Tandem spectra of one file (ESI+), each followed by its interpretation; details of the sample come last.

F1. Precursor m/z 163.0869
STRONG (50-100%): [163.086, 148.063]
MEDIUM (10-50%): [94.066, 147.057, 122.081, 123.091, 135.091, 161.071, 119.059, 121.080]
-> Ion formula C9H11N2O+; adduct and structure open. A better scan would help confirm this. RT = 135 s

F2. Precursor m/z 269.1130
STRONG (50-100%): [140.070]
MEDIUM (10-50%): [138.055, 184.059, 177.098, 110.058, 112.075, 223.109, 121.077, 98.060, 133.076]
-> Likely formula C12H16N2O5 ([M+H]+, ion C12H17N2O5+). A better scan would help confirm this. RT = 149 s.
Annotated peaks: 98.060 C5H8NO+ | 112.075 C6H10NO+ | 121.077 C7H9N2+ | 133.076 C8H9N2+ | 138.055 C7H8NO2+ | 140.070 C7H10NO2+ | 184.059 C8H10NO4+ loss of C4H7NO | 223.109 C11H15N2O3+ loss of CH2O2

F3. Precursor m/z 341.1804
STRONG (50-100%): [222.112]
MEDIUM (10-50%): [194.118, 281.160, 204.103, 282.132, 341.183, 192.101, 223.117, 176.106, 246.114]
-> Mass differences fit C2H4O2 to 281.160. RT = 156 s

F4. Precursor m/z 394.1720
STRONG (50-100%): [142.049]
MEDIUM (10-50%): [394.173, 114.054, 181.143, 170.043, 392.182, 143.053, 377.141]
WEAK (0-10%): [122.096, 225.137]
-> Ion formula probably C17H24N5O6+. RT = 144 s.
Annotated peaks: 114.054 C5H8NO2+ | 122.096 C8H12N+ | 142.049 C6H8NO3+ | 170.043 C5H6N4O3+• | 225.137 C15H17N2+ | 394.173 precursor

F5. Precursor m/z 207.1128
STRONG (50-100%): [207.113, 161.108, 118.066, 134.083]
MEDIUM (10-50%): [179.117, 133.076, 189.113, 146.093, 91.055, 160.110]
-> Likely formula C11H14N2O2 ([M+H]+, ion C11H15N2O2+). RT = 147 s.
Annotated peaks: 91.055 C7H7+ | 118.066 C8H8N+ loss of C3H7NO2 | 133.076 C8H9N2+ loss of C3H6O2 | 134.083 C8H10N2+• | 161.108 C10H13N2+ loss of CH2O2 | 179.117 C10H15N2O+ loss of CO

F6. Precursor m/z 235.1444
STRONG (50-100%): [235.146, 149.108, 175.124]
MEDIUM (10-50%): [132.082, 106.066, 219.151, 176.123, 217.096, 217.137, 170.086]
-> Mass differences fit C2H4O2 to 175.124. Small ions: 106.066 C7H8N+. RT = 128 s

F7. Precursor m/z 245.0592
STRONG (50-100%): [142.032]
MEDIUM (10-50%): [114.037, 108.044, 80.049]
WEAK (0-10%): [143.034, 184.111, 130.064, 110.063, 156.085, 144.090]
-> Likely formula C9H12N2O4S ([M+H]+, ion C9H13N2O4S+). RT = 153 s.
Structure candidates for C9H12N2O4S [M+H]+, most likely first: 9% CC(=O)NOC(=O)C1CCSC2CC(=O)N21 | 5% COCC1=C(C(=O)O)N2C(=O)C(N)C2SC1 | 3% 6-formamidopenicillanic acid, CC1(C)SC2C(NC=O)C(=O)N2C1C(=O)O | 83% none of these
Annotated peaks: 80.049 C5H6N+ | 108.044 C6H6NO+ | 114.037 C5H8NS+ | 130.064 C9H8N+ | 142.032 C6H8NOS+

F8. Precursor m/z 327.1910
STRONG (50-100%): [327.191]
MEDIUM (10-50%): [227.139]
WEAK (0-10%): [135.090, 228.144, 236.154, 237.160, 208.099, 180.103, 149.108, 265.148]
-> Tentative formulas, best first: C16H27N2O5+ 0.10. RT = 159 s

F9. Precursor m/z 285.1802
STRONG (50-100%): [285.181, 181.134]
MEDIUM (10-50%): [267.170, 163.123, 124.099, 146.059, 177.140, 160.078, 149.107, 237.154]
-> Mass differences fit H2O to 267.170. Tentative formulas, best first: C14H25N2O4+ 0.82. The first would be C14H24N2O4 as [M+H]+. Under C14H25N2O4+: peaks explained: 267.170 C14H23N2O3+, 181.134 C10H17N2O+, 163.123 C10H15N2+, 149.107 C9H13N2+. RT = 140 s

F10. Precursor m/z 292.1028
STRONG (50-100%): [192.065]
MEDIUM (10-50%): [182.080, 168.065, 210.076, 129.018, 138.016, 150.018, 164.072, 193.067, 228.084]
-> Ion formula probably C11H18NO8+. RT = 141 s.
Structure candidates for C11H17NO8 [M+H]+, most likely first: 14% neodysiherbaine A, NC(CC1(C(=O)O)CC2OCC(O)C(O)C2O1)C(=O)O | 7% 4-(aminomethyl)-3,3-bis(carboxymethyl)hexanedioic acid, NCC(CC(=O)O)C(CC(=O)O)(CC(=O)O)CC(=O)O | 5% O=C(CN1C(=O)CCC1C(=O)O)C(O)C(O)C(O)CO | 74% none of these
Annotated peaks: 129.018 C5H5O4+ | 150.018 C7H4NO3+ | 164.072 C9H10NO2+ | 168.065 C8H10NO3+ | 192.065 C10H10NO3+ | 210.076 C10H12NO4+ loss of CH6O4

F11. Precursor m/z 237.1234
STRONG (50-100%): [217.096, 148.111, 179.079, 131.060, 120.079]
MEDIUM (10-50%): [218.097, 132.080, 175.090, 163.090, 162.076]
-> Likely formula C12H16N2O3 ([M+H]+, ion C12H17N2O3+). RT = 135 s

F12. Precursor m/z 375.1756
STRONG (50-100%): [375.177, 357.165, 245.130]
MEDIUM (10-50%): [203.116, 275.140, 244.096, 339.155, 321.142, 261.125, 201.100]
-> Likely formula C16H26N2O8 ([M+H]+, ion C16H27N2O8+). A better scan would help confirm this. RT = 155 s.
Annotated peaks: 203.116 C12H15N2O+ | 244.096 C14H14NO3+ | 245.130 C14H17N2O2+ | 261.125 C14H17N2O3+ | 275.140 C15H19N2O3+ | 339.155 C16H23N2O6+ loss of 2 H2O | 357.165 C16H25N2O7+ loss of H2O | 375.177 precursor

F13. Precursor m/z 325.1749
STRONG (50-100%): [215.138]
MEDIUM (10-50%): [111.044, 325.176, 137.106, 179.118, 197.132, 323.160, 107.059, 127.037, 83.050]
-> Mass differences fit C6H10O4 to 179.118. Small ions: 83.050 C5H7O+. Tentative formulas, best first: C16H25N2O5+ 0.15. RT = 155 s

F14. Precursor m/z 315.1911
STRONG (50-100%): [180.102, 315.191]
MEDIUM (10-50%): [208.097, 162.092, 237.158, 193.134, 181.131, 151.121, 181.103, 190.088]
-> Ion formula probably C15H27N2O5+. RT = 159 s

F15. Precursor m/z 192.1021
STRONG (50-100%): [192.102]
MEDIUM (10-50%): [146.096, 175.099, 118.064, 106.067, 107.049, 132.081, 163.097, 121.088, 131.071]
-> Ion formula C11H14NO2+; adduct and structure open. RT = 150 s

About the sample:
Source: Solanum tuberosum
Acquired on: maXis Impact
Preparation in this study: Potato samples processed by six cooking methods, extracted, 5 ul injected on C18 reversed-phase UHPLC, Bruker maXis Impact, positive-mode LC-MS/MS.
Study design: Metabolites of potato tubers were profiled by C18 LC-MS/MS in positive mode. Six potato types with white, red or purple flesh were compared after six processing methods (raw, baked, fried, chipped, microwaved, steamed), with three replicates each.
Flesh color: Red
Strain: All Red
Treatment: Chips
Method: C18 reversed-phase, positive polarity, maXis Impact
Material: potato tuber
Study: Potato Metabolites - C18-LC-MS/MS - Positive Polarity
Keywords: Potato metabolites
Repository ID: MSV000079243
